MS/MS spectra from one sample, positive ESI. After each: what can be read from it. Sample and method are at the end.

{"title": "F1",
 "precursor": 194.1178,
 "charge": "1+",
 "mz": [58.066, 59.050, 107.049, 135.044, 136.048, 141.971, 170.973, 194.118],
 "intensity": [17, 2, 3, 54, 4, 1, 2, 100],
 "label": ["C3H8N+ loss of C8H8O2", "", "C7H7O+ loss of C4H9NO", "C8H7O2+ loss of C3H9N", "", "", "", "C11H16NO2+ precursor"]}
Interpretation: [M]+ of C11H16NO2; a weak lead is (4-carboxyphenyl)methyl-trimethylazanium, C[N+](C)(C)Cc1ccc(C(=O)O)cc1 or something close to it. It comes off at 0.1 min.
Ranked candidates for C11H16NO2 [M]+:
(4-carboxyphenyl)methyl-trimethylazanium, C[N+](C)(C)Cc1ccc(C(=O)O)cc1, p=40%
(3-carboxyphenyl)methyl-trimethylazanium, C[N+](C)(C)Cc1cccc(C(=O)O)c1, p=6%
none of these, p=54%

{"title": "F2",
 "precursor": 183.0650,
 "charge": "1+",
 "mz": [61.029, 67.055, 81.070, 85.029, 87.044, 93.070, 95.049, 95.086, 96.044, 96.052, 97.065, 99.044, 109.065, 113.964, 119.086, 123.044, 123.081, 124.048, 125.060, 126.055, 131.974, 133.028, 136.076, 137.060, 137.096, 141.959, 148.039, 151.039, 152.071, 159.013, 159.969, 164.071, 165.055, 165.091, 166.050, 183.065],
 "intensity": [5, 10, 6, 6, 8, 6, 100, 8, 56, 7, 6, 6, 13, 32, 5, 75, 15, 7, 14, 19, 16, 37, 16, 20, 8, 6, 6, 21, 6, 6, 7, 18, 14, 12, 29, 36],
 "label": ["C2H5O2+ loss of C7H6O2", "C5H7+ loss of C4H4O4", "C6H9+ loss of C3H2O4", "C4H5O2+ loss of C5H6O2", "C4H7O2+ loss of C5H4O2", "C7H9+ loss of C2H2O4", "C6H7O+ loss of C3H4O3", "C7H11+ loss of C2O4", "", "", "C6H9O+ loss of C3H2O3", "C5H7O2+ loss of C4H4O2", "C7H9O+ loss of C2H2O3", "", "", "C7H7O2+ loss of C2H4O2", "", "", "C7H9O2+ loss of C2H2O2", "", "", "C8H5O2+ loss of CH6O2", "", "C8H9O2+ loss of CH2O2", "", "", "", "C8H7O3+ loss of CH4O", "", "", "", "", "C9H9O3+ loss of H2O", "", "", "C9H11O4+ precursor"]}
Interpretation: Ion formula C9H11O4+; adduct and structure open. A better scan would help confirm this. It comes off at 0.4 min.
Ranked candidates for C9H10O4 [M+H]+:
Syringaldehyde, COc1cc(C=O)cc(OC)c1O, p=23%
none of these, p=77%

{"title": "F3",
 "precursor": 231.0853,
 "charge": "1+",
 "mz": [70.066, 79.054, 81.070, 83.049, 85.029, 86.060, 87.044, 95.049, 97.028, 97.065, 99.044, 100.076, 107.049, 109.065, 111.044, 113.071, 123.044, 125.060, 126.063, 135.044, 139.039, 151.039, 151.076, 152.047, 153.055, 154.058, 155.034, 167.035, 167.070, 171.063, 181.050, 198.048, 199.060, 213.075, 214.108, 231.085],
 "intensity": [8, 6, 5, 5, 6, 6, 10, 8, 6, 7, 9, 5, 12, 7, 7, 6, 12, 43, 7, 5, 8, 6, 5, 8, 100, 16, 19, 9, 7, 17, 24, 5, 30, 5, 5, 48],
 "label": ["", "C6H7+ loss of C2H9NaO6", "C6H9+ loss of C2H7NaO6", "C5H7O+ loss of C3H9NaO5", "C4H5O2+ loss of C4H11NaO4", "", "C4H7O2+ loss of C4H9NaO4", "C6H7O+ loss of C2H9NaO5", "C5H5O2+ loss of C3H11NaO4", "C6H9O+ loss of C2H7NaO5", "C5H7O2+ loss of C3H9NaO4", "", "C7H7O+ loss of CH9NaO5", "C7H9O+ loss of CH7NaO5", "C6H7O2+ loss of C2H9NaO4", "", "C7H7O2+ loss of CH9NaO4", "C7H9O2+ loss of CH7NaO4", "", "C8H7O2+ loss of H9NaO4", "C7H7O3+ loss of CH9NaO3", "", "", "", "C8H9O3+ loss of H7NaO3", "", "", "", "", "C6H12NaO4+ loss of C2H4O2", "", "", "", "", "", "C8H16NaO6+ precursor"]}
Interpretation: Tentative composition C8H16NaO6+. A better scan would help confirm this. It comes off at 0.4 min.

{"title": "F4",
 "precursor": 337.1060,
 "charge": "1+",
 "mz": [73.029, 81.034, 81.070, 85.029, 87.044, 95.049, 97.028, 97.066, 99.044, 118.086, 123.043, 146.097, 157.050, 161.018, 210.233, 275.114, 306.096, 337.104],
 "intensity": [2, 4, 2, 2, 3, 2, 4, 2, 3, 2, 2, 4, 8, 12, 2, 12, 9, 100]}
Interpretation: Tentative composition C18H18NaO5+. A better scan would help confirm this. It comes off at 0.4 min.

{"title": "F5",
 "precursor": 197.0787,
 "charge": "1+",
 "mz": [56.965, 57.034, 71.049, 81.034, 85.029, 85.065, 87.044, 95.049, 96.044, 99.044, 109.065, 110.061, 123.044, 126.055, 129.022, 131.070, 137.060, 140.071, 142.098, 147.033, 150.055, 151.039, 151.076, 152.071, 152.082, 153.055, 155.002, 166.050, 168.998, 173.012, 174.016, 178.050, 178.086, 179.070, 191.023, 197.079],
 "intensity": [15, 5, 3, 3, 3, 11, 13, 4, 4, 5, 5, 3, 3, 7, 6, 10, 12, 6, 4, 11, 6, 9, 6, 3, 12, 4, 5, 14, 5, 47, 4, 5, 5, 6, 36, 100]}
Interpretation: Tentative composition C8H14NaO4+. A better scan would help confirm this. It comes off at 0.5 min.

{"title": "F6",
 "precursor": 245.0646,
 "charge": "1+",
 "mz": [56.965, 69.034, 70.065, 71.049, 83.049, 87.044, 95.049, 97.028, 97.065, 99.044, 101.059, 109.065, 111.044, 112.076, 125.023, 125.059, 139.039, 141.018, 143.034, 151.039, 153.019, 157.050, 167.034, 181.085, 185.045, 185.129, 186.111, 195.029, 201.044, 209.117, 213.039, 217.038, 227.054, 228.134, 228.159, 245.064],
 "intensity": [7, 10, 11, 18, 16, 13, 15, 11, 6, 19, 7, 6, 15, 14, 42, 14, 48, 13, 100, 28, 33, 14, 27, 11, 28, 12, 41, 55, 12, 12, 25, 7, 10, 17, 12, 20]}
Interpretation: Mass differences fit H2O to 227.054, CH4O to 213.039, C2H4O2 to 185.045. Low-mass fragments fit 97.065 C6H9O+, 87.044 C4H7O2+, 83.049 C5H7O+, 71.049 C4H7O+, 70.065 C4H8N+, 69.034 C4H5O+. Formula: undetermined. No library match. It comes off at 0.6 min.

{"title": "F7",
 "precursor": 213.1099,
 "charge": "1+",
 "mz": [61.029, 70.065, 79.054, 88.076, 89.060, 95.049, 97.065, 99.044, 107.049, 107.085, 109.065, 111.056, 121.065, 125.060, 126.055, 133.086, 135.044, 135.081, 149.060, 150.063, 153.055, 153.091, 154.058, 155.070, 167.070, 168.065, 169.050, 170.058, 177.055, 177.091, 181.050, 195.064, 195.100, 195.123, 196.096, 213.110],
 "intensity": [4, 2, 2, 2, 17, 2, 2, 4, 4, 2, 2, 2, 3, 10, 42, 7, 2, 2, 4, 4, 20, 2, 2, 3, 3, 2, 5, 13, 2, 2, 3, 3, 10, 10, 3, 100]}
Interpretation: Tentative composition C9H18NaO4+. It comes off at 0.6 min.

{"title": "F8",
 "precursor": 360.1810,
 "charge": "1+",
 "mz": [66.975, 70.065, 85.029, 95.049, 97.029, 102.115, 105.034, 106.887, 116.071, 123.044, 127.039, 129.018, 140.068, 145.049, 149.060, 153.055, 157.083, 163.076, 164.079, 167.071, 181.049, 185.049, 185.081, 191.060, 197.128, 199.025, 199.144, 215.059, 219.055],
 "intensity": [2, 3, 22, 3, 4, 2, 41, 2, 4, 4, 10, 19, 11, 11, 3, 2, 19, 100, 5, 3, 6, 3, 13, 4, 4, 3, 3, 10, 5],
 "label": ["", "", "C4H5O2+", "", "C5H5O2+", "", "C7H5O+", "", "", "", "C6H7O3+", "C5H5O4+", "", "C6H9O4+", "", "", "", "C10H11O2+ loss of C10H15NO3", "", "", "C9H9O4+ loss of C11H17NO", "", "C9H13O4+ loss of C11H13NO", "", "", "", "", "", ""]}
Interpretation: Ion C20H26NO5+, likely [M+NH4]+ of C20H22O5; structure open. Likely class: Benzene and substituted derivatives. It comes off at 0.6 min.
Ranked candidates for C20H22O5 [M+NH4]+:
Di(propylene glycol) dibenzoate, CC(COCC(C)OC(=O)c1ccccc1)OC(=O)c1ccccc1, p=30%
2-(2-benzoyloxypropoxy)propyl benzoate, CC(COC(=O)c1ccccc1)OCC(C)OC(=O)c1ccccc1, p=14%
3-(3-benzoyloxypropoxy)propyl benzoate, O=C(OCCCOCCCOC(=O)c1ccccc1)c1ccccc1, p=8%
2-(1-benzoyloxypropan-2-yloxy)propyl benzoate, CC(COC(=O)c1ccccc1)OC(C)COC(=O)c1ccccc1, p=7%
none of these, p=41%

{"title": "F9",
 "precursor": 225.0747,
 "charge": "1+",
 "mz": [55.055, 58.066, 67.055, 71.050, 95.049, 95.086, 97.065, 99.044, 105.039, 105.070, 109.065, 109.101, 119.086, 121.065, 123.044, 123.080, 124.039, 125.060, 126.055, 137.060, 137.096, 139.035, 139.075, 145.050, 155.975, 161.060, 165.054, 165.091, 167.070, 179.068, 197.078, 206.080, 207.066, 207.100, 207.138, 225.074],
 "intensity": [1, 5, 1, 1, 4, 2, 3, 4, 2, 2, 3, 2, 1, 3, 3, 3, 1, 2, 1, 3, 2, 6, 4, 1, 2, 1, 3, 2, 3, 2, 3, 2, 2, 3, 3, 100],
 "label": ["C4H7+ loss of C5H7NaO5", "", "C5H7+ loss of C4H7NaO5", "C4H7O+ loss of C5H7NaO4", "C6H7O+ loss of C3H7NaO4", "C7H11+ loss of C2H3NaO5", "C6H9O+ loss of C3H5NaO4", "C5H7O2+ loss of C4H7NaO3", "", "C8H9+ loss of CH5NaO5", "C7H9O+ loss of C2H5NaO4", "", "", "C8H9O+ loss of CH5NaO4", "C7H7O2+ loss of C2H7NaO3", "", "", "C7H9O2+ loss of C2H5NaO3", "", "C8H9O2+ loss of CH5NaO3", "", "", "C8H11O2+ loss of CH3NaO3", "C6H9O4+ loss of C3H5NaO", "", "", "C9H9O3+ loss of H5NaO2", "", "C9H11O3+ loss of H3NaO2", "C8H12NaO3+ loss of CH2O2", "C8H14NaO4+ loss of CO", "", "", "", "", "C9H14NaO5+ precursor"]}
Interpretation: Tentative composition C9H14NaO5+. A better scan would help confirm this. It comes off at 0.7 min.

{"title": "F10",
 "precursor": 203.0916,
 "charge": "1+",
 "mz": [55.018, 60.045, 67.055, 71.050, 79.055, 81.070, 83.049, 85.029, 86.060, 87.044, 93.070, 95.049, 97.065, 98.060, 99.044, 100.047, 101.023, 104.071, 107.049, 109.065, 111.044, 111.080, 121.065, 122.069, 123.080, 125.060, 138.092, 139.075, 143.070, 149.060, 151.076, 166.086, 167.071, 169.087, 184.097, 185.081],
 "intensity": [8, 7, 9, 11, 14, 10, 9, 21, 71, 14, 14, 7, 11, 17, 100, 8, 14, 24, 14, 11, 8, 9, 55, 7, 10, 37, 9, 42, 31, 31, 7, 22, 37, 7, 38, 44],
 "label": ["C3H3O+ loss of C6H12O4", "", "C5H7+ loss of C4H8O5", "C4H7O+ loss of C5H8O4", "C6H7+ loss of C3H8O5", "C6H9+ loss of C3H6O5", "C5H7O+ loss of C4H8O4", "C4H5O2+ loss of C5H10O3", "", "C4H7O2+ loss of C5H8O3", "C7H9+ loss of C2H6O5", "C6H7O+ loss of C3H8O4", "C6H9O+ loss of C3H6O4", "", "C5H7O2+ loss of C4H8O3", "", "C4H5O3+ loss of C5H10O2", "", "C7H7O+ loss of C2H8O4", "C7H9O+ loss of C2H6O4", "C6H7O2+ loss of C3H8O3", "C7H11O+ loss of C2H4O4", "C8H9O+ loss of CH6O4", "", "", "C7H9O2+ loss of C2H6O3", "", "C8H11O2+ loss of CH2O2 + H2O", "C7H11O3+ loss of C2H4O2", "C9H9O2+ loss of 3 H2O", "", "", "C9H11O3+ loss of 2 H2O", "", "", "C9H13O4+ loss of H2O"]}
Interpretation: Ion formula C9H15O5+; adduct and structure open. A better scan would help confirm this. It comes off at 0.7 min.

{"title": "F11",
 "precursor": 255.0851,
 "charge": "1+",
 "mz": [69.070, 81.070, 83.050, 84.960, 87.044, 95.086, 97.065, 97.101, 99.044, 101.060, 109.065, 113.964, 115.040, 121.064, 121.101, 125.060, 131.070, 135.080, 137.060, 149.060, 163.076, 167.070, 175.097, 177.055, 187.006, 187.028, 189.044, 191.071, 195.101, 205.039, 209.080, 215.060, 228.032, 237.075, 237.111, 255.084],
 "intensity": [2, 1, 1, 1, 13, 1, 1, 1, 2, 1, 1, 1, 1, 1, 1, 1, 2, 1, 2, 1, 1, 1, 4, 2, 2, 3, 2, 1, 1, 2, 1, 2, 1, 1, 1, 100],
 "label": ["C5H9+ loss of C5H7NaO6", "C6H9+ loss of C4H7NaO6", "C5H7O+ loss of C5H9NaO5", "", "C4H7O2+ loss of C6H9NaO4", "C7H11+ loss of C3H5NaO6", "C6H9O+ loss of C4H7NaO5", "C7H13+ loss of C3H3NaO6", "C5H7O2+ loss of C5H9NaO4", "C5H9O2+ loss of C5H7NaO4", "C7H9O+ loss of C3H7NaO5", "", "C5H7O3+ loss of C5H9NaO3", "C8H9O+ loss of C2H7NaO5", "", "C7H9O2+ loss of C3H7NaO4", "C6H11O3+ loss of C4H5NaO3", "C9H11O+ loss of CH5NaO5", "C8H9O2+ loss of C2H7NaO4", "C9H9O2+ loss of CH7NaO4", "C10H11O2+ loss of H5NaO4", "C9H11O3+ loss of CH5NaO3", "C8H15O4+ loss of C2HNaO2", "C10H9O3+ loss of H7NaO3", "", "", "", "", "", "", "", "", "", "", "", "C10H16NaO6+ precursor"]}
Interpretation: Ion C10H16NaO6+, likely [M+Na]+ of C10H16O6; structure open. It comes off at 0.7 min.

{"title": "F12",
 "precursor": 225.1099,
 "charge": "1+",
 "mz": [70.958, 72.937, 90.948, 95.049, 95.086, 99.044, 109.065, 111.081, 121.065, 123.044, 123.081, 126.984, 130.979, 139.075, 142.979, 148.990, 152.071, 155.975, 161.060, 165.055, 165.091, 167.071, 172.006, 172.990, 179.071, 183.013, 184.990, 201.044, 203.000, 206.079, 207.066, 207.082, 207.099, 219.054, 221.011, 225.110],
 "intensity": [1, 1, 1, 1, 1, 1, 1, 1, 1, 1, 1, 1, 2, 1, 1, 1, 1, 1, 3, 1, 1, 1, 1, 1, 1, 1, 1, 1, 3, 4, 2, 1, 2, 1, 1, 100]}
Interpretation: Ion C10H18NaO4+, likely [M+Na]+ of C10H18O4; structure open. It comes off at 0.7 min.

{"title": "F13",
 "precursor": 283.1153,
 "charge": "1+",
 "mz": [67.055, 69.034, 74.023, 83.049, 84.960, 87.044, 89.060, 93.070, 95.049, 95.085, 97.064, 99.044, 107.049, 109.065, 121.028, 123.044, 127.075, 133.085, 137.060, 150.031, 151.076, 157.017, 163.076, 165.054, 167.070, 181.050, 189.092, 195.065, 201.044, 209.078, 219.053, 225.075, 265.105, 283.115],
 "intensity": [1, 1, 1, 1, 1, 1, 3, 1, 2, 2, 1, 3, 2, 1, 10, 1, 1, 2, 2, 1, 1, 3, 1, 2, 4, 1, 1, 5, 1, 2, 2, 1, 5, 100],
 "label": ["C5H7+", "C4H5O+", "", "C5H7O+", "", "C4H7O2+ loss of C8H13NaO4", "C4H9O2+ loss of C8H11NaO4", "C7H9+ loss of C5H11NaO6", "C6H7O+ loss of C6H13NaO5", "C7H11+ loss of C5H9NaO6", "C6H9O+ loss of C6H11NaO5", "C5H7O2+ loss of C7H13NaO4", "C7H7O+ loss of C5H13NaO5", "C7H9O+ loss of C5H11NaO5", "C7H5O2+ loss of C5H15NaO4", "C7H7O2+ loss of C5H13NaO4", "C7H11O2+ loss of C5H9NaO4", "C6H13O3+ loss of C6H7NaO3", "C8H9O2+ loss of C4H11NaO4", "C8H6O3+•", "C9H11O2+ loss of C3H9NaO4", "", "C10H11O2+ loss of C2H9NaO4", "C9H9O3+ loss of C3H11NaO3", "C9H11O3+ loss of C3H9NaO3", "C9H9O4+ loss of C3H11NaO2", "C12H13O2+ loss of H7NaO4", "C10H11O4+ loss of C2H9NaO2", "", "C9H14NaO4+ loss of C3H6O2", "", "", "C12H18NaO5+ loss of H2O", "C12H20NaO6+ precursor"]}
Interpretation: Tentative composition C12H20NaO6+. It comes off at 0.7 min.
Ranked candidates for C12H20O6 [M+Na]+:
CC1(C)OCC2OC3(COC(C)(C)O3)C(O)C2O1, p=14%
CC1(C)OC2C(CO)OC3(COC(C)(C)O3)C2O1, p=4%
none of these, p=82%

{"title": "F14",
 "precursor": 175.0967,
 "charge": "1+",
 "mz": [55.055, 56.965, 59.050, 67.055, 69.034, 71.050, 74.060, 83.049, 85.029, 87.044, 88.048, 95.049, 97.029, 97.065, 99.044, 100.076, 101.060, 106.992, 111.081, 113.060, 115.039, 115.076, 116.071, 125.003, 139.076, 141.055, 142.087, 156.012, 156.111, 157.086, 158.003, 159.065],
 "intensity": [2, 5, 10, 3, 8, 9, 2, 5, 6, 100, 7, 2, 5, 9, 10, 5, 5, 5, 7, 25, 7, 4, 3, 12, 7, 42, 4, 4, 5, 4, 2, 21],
 "label": ["", "", "C3H7O+ loss of C5H8O3", "", "C4H5O+ loss of C4H10O3", "C4H7O+ loss of C4H8O3", "", "C5H7O+ loss of C3H8O3", "C4H5O2+ loss of C4H10O2", "C4H7O2+ loss of C4H8O2", "", "", "C5H5O2+ loss of C3H10O2", "C6H9O+ loss of C2H6O3", "C5H7O2+ loss of C3H8O2", "", "C5H9O2+ loss of C3H6O2", "", "C7H11O+ loss of CH2O2 + H2O", "C6H9O2+ loss of C2H6O2", "C5H7O3+ loss of C3H8O", "C6H11O2+ loss of C2H4O2", "", "", "C8H11O2+ loss of 2 H2O", "C7H9O3+ loss of CH6O", "", "", "", "C8H13O3+ loss of H2O", "", "C7H11O4+ loss of CH4"]}
Interpretation: Ion C8H15O4+, likely [M+H]+ of C8H14O4; structure open. It comes off at 0.7 min.

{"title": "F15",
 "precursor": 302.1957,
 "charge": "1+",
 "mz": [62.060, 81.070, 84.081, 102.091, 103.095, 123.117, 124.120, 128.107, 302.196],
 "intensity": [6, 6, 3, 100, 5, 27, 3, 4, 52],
 "label": ["C2H8NO+", "C6H9+", "", "C5H12NO+", "", "C9H15+ loss of C6H13NO5", "", "C7H14NO+ loss of C8H14O4", "C15H28NO5+ precursor"]}
Interpretation: [M+H]+ of C15H27NO5; best candidate, uncertain: CC1(C)CC(OC(=O)CCC(=O)O)CC(C)(C)N1CCO. It comes off at 0.7 min.
Ranked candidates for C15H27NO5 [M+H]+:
CC1(C)CC(OC(=O)CCC(=O)O)CC(C)(C)N1CCO, p=66%
CC1(C)CC(O)CC(C)(C)N1CCOC(=O)CCC(=O)O, p=5%
CCON1C(C)(C)CC(OC(=O)CCC(=O)O)CC1(C)C, p=4%
CC(O)N1C(C)(C)CC(OC(=O)CCC(=O)O)CC1(C)C, p=3%
none of these, p=22%

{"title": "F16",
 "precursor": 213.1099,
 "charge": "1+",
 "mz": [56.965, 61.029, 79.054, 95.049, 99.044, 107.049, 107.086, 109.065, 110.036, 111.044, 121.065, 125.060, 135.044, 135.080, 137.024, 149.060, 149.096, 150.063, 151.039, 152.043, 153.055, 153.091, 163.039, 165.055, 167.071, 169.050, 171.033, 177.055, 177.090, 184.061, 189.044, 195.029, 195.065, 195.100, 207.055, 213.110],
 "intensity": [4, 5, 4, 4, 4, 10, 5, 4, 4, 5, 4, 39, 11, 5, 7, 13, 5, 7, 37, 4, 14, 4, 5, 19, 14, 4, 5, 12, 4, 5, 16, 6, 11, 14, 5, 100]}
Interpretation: Tentative composition C9H18NaO4+. The call may need more than this one scan. It comes off at 0.8 min.

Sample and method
Source: Homo sapiens
Acquired on: Q Exactive
Material: oral cavity swab
Extract: ethanol-water (9:1)
Method: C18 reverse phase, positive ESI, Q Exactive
Time: day 3
Accession: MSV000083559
